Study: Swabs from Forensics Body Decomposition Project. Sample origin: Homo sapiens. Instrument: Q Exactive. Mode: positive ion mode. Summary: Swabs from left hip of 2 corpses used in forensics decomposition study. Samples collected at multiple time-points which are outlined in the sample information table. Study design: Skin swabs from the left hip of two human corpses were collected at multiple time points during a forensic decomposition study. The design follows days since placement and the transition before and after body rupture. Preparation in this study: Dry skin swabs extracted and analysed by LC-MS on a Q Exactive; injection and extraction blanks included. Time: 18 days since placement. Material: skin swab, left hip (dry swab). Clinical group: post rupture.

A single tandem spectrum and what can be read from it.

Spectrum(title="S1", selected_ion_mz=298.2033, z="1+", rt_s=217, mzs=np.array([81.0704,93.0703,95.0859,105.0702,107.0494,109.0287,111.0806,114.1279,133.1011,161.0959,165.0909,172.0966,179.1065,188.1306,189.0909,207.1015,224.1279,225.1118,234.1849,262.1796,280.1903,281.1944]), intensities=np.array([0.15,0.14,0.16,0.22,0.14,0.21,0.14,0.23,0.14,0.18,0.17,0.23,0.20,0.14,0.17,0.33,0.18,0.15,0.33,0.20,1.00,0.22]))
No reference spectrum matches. No formula scored well. By mass alone: 133.1011 C10H13+, 114.1279 C7H16N+, 111.0806 C7H11O+, 109.0287 C6H5O2+, 107.0494 C7H7O+, 105.0702 C8H9+, 95.0859 C7H11+, 93.0703 C7H9+, 81.0704 C6H9+.
